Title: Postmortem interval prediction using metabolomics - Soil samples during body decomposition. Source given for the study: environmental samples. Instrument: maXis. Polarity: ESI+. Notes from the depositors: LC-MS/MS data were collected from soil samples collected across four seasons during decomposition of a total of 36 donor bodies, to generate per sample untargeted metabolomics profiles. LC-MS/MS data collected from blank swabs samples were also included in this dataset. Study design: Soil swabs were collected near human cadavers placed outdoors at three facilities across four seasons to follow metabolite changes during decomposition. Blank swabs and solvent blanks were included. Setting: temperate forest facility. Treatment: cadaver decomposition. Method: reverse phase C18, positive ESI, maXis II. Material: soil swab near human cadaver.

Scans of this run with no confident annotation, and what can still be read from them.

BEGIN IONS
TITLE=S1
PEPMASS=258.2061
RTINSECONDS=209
258.2078 100 precursor
144.1021 32 C7H14NO2+ (loss of C7H14O)
118.0902 4
171.1427 4
114.1277 4 C7H16N+ (loss of C7H12O3)
242.1548 4
123.1226 4
88.0207 4
105.0205 4
169.0791 3
END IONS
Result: C14H28NO3+; most likely C14H27NO3 as [M+H]+. No structure assigned. This scan alone may not settle the call.

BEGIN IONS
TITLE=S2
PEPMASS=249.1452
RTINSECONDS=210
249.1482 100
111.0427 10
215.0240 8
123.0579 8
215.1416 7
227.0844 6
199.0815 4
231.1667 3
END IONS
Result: Best ion formula, uncertain: C13H22NaO3+. This ion alone may not settle the call.

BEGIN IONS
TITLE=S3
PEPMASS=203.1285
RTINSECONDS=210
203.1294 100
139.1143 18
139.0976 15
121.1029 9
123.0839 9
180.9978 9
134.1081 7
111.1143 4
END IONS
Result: Composition C10H19O4+; not identified further. This scan alone may not settle the call.

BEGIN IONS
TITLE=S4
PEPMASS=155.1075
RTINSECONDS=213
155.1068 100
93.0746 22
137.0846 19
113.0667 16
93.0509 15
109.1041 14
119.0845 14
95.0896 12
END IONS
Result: C9H15O2+; most likely C9H14O2 as [M+H]+. No structure assigned.

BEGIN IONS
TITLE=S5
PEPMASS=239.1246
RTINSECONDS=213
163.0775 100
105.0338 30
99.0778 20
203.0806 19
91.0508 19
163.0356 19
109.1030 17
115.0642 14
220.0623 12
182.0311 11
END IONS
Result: Composition C13H19O4+; not identified further. This scan alone may not settle the call. Some main peaks are unassigned, so the spectrum may be mixed.

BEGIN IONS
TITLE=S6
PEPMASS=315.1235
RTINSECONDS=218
149.0592 100 C9H9O2+ (loss of C9H10O3)
150.0644 13
105.0327 11 C7H5O+ benzoyl
END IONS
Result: Likely Diethylene glycol dibenzoate, O=C(OCCOCCOC(=O)c1ccccc1)c1ccccc1 (C18H18O5, [M+H]+).
Candidates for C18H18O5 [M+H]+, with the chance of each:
- Diethylene glycol dibenzoate, O=C(OCCOCCOC(=O)c1ccccc1)c1ccccc1: 87%
- none of these: 13%

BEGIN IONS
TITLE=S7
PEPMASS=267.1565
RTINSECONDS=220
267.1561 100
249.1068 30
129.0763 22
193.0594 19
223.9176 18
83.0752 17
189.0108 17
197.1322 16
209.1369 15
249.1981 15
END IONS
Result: Best ion formula, uncertain: C15H23O4+. This scan alone may not settle the call.

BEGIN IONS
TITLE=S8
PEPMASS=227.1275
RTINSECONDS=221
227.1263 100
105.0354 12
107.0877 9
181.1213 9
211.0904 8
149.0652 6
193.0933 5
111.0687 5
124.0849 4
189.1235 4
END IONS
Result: Best ion formula, uncertain: C12H19O4+. This scan alone may not settle the call.

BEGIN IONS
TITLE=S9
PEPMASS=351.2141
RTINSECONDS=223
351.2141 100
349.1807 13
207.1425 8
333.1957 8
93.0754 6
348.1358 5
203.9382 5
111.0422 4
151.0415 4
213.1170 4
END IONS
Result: Best ion formula, uncertain: C18H32NaO5+. This scan alone may not settle the call.

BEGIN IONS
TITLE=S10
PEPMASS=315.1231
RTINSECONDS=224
149.0599 100 C9H9O2+ (loss of C9H10O3)
105.0355 22
150.0664 8
263.2316 4
END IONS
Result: Likely Diethylene glycol dibenzoate, O=C(OCCOCCOC(=O)c1ccccc1)c1ccccc1 (C18H18O5, [M+H]+). This scan alone may not settle the call.
Candidates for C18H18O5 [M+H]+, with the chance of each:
- Diethylene glycol dibenzoate, O=C(OCCOCCOC(=O)c1ccccc1)c1ccccc1: 81%
- none of these: 19%

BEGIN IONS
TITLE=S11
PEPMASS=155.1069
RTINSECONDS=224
155.1064 100 precursor
95.0854 58 C7H11+ (loss of C2H4O2)
127.1103 19 C8H15O+ (loss of CO)
119.0860 18 C9H11+ (loss of 2 H2O)
93.0741 18
109.0979 17
137.0217 11
99.0459 11 C5H7O2+ (loss of C4H8)
137.0902 10
86.0327 10
END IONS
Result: C9H15O2+; most likely C9H14O2 as [M+H]+. No structure assigned. This scan alone may not settle the call.
Candidates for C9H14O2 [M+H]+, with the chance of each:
- Octahydrocoumarin, trans-(-)-, O=C1CCC2CCCCC2O1: 16%
- 5-pent-4-enyloxolan-2-one, C=CCCCC1CCC(=O)O1: 4%
- Godecke, O=C1CC2(CCCCC2)CO1: 3%
- none of these: 77%

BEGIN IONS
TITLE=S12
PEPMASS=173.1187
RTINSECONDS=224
155.1074 100 C9H15O2+ (loss of H2O)
95.0835 18
109.0841 10
150.0171 9
173.1205 9
113.0913 8
144.0015 7
137.0786 6
END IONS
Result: C9H17O3+; most likely C9H16O3 as [M+H]+. No structure assigned. This scan alone may not settle the call.
Candidates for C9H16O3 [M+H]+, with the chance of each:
- Hexacyclonate, O=C(O)CC1(CO)CCCCC1: 23%
- 8-oxo-nonanoic acid, CC(=O)CCCCCCC(=O)O: 4%
- 4-oxononanoic acid, CCCCCC(=O)CCC(=O)O: 3%
- none of these: 70%

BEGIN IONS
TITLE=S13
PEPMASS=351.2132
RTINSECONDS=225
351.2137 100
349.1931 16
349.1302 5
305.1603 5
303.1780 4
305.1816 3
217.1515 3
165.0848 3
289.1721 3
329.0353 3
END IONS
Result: Best ion formula, uncertain: C18H32NaO5+. This scan alone may not settle the call.

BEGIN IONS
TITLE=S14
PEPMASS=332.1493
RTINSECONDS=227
149.0598 100 C9H9O2+ (loss of C9H13NO3)
144.0801 20 C10H10N+ (loss of C8H12O5)
149.0326 16
105.0370 14
330.2240 13
315.1077 9
217.1226 8 C14H17O2+ (loss of C4H5NO3)
315.2090 8
237.0371 7
280.2020 7
END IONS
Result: Best ion formula, uncertain: C18H22NO5+.
Candidates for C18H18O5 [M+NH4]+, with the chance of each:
- Diethylene glycol dibenzoate, O=C(OCCOCCOC(=O)c1ccccc1)c1ccccc1: 20%
- none of these: 80%

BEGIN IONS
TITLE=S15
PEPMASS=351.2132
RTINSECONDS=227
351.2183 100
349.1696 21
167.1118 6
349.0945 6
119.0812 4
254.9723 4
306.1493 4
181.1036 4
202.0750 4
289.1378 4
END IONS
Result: Best ion formula, uncertain: C18H32NaO5+. This scan alone may not settle the call.

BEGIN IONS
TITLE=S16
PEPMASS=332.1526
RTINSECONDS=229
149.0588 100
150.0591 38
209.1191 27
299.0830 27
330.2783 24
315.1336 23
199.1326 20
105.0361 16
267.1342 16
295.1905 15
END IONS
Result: Candidate ion formulas, none certain: C15H26NO5S+, score 0.12.

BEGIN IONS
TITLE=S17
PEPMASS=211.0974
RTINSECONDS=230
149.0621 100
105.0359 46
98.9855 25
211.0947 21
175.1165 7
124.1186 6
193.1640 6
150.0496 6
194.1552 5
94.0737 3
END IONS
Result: Best ion formula, uncertain: C11H15O4+. This scan alone may not settle the call. Some main peaks are unassigned, so the spectrum may be mixed.

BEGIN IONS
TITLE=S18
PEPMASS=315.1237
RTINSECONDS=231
149.0598 100 C9H9O2+ (loss of C9H10O3)
105.0339 15 C7H5O+ benzoyl
150.0639 12
106.0372 4
295.1952 4
END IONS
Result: Likely Diethylene glycol dibenzoate, O=C(OCCOCCOC(=O)c1ccccc1)c1ccccc1 (C18H18O5, [M+H]+).
Candidates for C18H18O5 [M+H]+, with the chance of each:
- Diethylene glycol dibenzoate, O=C(OCCOCCOC(=O)c1ccccc1)c1ccccc1: 86%
- none of these: 14%

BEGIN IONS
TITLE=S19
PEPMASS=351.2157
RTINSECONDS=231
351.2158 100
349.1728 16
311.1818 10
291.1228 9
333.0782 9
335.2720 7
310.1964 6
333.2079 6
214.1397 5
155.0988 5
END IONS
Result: Best ion formula, uncertain: C20H31O5+.

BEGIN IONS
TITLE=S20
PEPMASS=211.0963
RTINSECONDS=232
149.0609 100 C9H9O2+ (loss of C2H6O2)
105.0334 56 C7H5O+ benzoyl
98.9872 17
163.0673 9
106.0368 7
135.0969 7
178.9992 6
98.9737 6
175.1426 6
193.1221 6
END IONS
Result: Likely 2-(2-Hydroxyethoxy)ethyl benzoate, O=C(OCCOCCO)c1ccccc1 (C11H14O4, [M+H]+). Likely class: Benzene and substituted derivatives. This scan alone may not settle the call.
Candidates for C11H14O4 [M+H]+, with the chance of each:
- 2-(2-Hydroxyethoxy)ethyl benzoate, O=C(OCCOCCO)c1ccccc1: 77%
- none of these: 23%

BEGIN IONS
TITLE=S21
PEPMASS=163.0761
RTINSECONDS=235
163.0773 100
105.0334 28 C7H5O+ (loss of C3H6O)
104.9856 4
106.0344 3
117.0741 3
93.0712 3 C7H9+ (loss of C3H2O2)
END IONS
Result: C10H11O2+; most likely C10H10O2 as [M+H]+. No structure assigned.
Candidates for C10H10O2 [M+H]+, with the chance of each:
- Benzoylacetone, CC(=O)CC(=O)c1ccccc1: 34%
- Allyl benzoate, C=CCOC(=O)c1ccccc1: 6%
- 1-(7-methoxycyclohepta-1,3,4,6-tetraen-1-yl)ethanone, COC1=CC=C=CC=C1C(C)=O: 4%
- none of these: 56%

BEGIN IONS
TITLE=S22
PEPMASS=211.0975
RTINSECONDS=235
149.0605 100 C9H9O2+ (loss of C2H6O2)
105.0317 16 C7H5O+ (loss of C4H10O3)
211.0997 14
150.0654 10
106.0393 8
151.0396 7 C8H7O3+ (loss of C3H8O)
109.0558 7
135.1185 6
99.0481 6
133.0987 6
END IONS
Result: C11H15O4+; most likely C11H14O4 as [M+H]+. No structure assigned. This scan alone may not settle the call.
Candidates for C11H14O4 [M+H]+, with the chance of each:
- 2-(2-Hydroxyethoxy)ethyl benzoate, O=C(OCCOCCO)c1ccccc1: 22%
- 2-(methoxymethoxy)ethyl benzoate, COCOCCOC(=O)c1ccccc1: 4%
- none of these: 74%

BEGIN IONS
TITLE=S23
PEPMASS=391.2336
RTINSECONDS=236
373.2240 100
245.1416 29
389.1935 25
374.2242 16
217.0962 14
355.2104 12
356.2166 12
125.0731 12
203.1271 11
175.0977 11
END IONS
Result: Mass differences fit H2O to 373.2240, 2 H2O to 355.2104.

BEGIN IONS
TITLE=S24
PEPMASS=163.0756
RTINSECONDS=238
163.0733 100
105.0325 46 C7H5O+ (loss of C3H6O)
145.0610 10
105.1398 3
END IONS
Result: C10H11O2+; most likely C10H10O2 as [M+H]+. No structure assigned.
Candidates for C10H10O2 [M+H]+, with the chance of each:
- Benzoylacetone, CC(=O)CC(=O)c1ccccc1: 41%
- Allyl benzoate, C=CCOC(=O)c1ccccc1: 6%
- 1-(7-methoxycyclohepta-1,3,4,6-tetraen-1-yl)ethanone, COC1=CC=C=CC=C1C(C)=O: 6%
- none of these: 47%

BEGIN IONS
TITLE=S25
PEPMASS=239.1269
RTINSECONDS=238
163.0735 100 C10H11O2+ (loss of C3H8O2)
105.0343 29 C7H5O+ (loss of C6H14O3)
239.1266 10 precursor
106.0406 7
221.1973 6
122.9025 6
164.0316 5
163.0054 5
189.0542 5
107.0369 5
END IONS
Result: C13H19O4+; most likely C13H18O4 as [M+H]+. No structure assigned. Likely class: Benzene and substituted derivatives. This scan alone may not settle the call.
Candidates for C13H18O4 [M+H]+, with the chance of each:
- 1-(2-hydroxypropoxy)propan-2-yl benzoate, CC(O)COCC(C)OC(=O)c1ccccc1: 17%
- 1-(1-hydroxypropan-2-yloxy)propan-2-yl benzoate, CC(CO)OCC(C)OC(=O)c1ccccc1: 8%
- 2-(2-hydroxypropoxy)propyl benzoate, CC(O)COC(C)COC(=O)c1ccccc1: 8%
- 3-(3-hydroxypropoxy)propyl benzoate, O=C(OCCCOCCCO)c1ccccc1: 5%
- 2-(1-hydroxypropan-2-yloxy)propyl benzoate, CC(CO)OC(C)COC(=O)c1ccccc1: 4%
- none of these: 58%

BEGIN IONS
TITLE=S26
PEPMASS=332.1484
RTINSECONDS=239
149.0615 100 C9H9O2+ (loss of C9H13NO3)
105.0381 11
295.1929 10
330.2371 8
85.1087 8
197.1225 7
133.0591 6
225.0273 5
272.1548 5
237.1604 5
END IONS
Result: Best ion formula, uncertain: C18H22NO5+.

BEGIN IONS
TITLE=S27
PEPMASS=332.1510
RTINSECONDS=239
149.0606 100 C9H9O2+ (loss of C9H13NO3)
150.0601 19
285.0526 14
227.1976 12
170.1459 11
313.1102 10
295.2256 10
304.1844 10
279.2217 9
150.0353 8
END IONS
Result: Likely Diethylene glycol dibenzoate, O=C(OCCOCCOC(=O)c1ccccc1)c1ccccc1 (C18H18O5, [M+NH4]+). Likely class: Benzene and substituted derivatives. This scan alone may not settle the call.
Candidates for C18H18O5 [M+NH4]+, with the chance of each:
- Diethylene glycol dibenzoate, O=C(OCCOCCOC(=O)c1ccccc1)c1ccccc1: 83%
- none of these: 17%

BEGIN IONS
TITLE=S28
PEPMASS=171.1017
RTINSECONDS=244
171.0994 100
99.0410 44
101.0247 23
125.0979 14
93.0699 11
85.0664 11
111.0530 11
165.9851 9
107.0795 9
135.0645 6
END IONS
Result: Best ion formula, uncertain: C9H15O3+.

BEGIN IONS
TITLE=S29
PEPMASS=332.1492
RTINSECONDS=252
149.0598 100 C9H9O2+ (loss of C9H13NO3)
287.1926 11
231.1380 10 C15H19O2+ (loss of C3H3NO3)
287.0612 9
145.0778 9
279.2199 8
233.0725 8
173.1032 7
105.0073 7
305.0929 7
END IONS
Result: Best ion formula, uncertain: C18H22NO5+.

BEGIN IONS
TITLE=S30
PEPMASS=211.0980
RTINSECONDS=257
149.0615 100 C9H9O2+ (loss of C2H6O2)
105.0312 42
175.1493 17
193.1234 9
149.0100 8
193.0598 8
157.0876 6 C8H13O3+ (loss of C3H2O)
150.0680 6
209.1470 5
161.1556 4
END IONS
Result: Likely 2-(2-Hydroxyethoxy)ethyl benzoate, O=C(OCCOCCO)c1ccccc1 (C11H14O4, [M+H]+). Likely class: Benzene and substituted derivatives. This scan alone may not settle the call.
Candidates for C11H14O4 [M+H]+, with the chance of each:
- 2-(2-Hydroxyethoxy)ethyl benzoate, O=C(OCCOCCO)c1ccccc1: 76%
- none of these: 24%

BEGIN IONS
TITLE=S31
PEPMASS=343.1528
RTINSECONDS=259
163.0758 100 C10H11O2+ (loss of C10H12O3)
105.0331 19 C7H5O+
164.0785 11
291.1776 4
341.2269 3
302.1091 3
END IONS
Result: [M+H]+ of C20H22O5; best candidate, uncertain: Di(propylene glycol) dibenzoate, CC(COCC(C)OC(=O)c1ccccc1)OC(=O)c1ccccc1. This scan alone may not settle the call.
Candidates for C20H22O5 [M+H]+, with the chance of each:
- Di(propylene glycol) dibenzoate, CC(COCC(C)OC(=O)c1ccccc1)OC(=O)c1ccccc1: 59%
- 3-(3-benzoyloxypropoxy)propyl benzoate, O=C(OCCCOCCCOC(=O)c1ccccc1)c1ccccc1: 6%
- 2-(2-benzoyloxypropoxy)propyl benzoate, CC(COC(=O)c1ccccc1)OCC(C)OC(=O)c1ccccc1: 6%
- none of these: 29%

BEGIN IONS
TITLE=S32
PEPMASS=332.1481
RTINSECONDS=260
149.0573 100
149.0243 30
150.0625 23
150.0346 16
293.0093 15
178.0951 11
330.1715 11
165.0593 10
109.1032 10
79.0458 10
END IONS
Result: Best ion formula, uncertain: C18H22NO5+. This scan alone may not settle the call. Some main peaks are unassigned, so the spectrum may be mixed.

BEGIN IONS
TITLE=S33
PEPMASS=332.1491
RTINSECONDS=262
149.0594 100 C9H9O2+ (loss of C9H13NO3)
105.0335 16 C7H5O+
150.0639 10
271.0101 10
329.9502 9
165.0853 9
314.2522 9
294.2110 9
294.2500 8
121.0129 8 C3H5O5+
END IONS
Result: Best ion formula, uncertain: C18H22NO5+.

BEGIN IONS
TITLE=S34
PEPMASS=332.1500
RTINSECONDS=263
149.0608 100 C9H9O2+ (loss of C9H13NO3)
150.0572 11
105.0294 10
190.1574 8
246.1127 8 C14H16NO3+ (loss of C4H6O2)
95.0895 7
315.1334 7
287.1275 7 C17H19O4+ (loss of CH3NO)
133.0680 7
212.1405 7
END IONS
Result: Composition C18H22NO5+; not identified further. This scan alone may not settle the call.
Candidates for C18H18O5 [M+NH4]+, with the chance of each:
- Diethylene glycol dibenzoate, O=C(OCCOCCOC(=O)c1ccccc1)c1ccccc1: 30%
- none of these: 70%
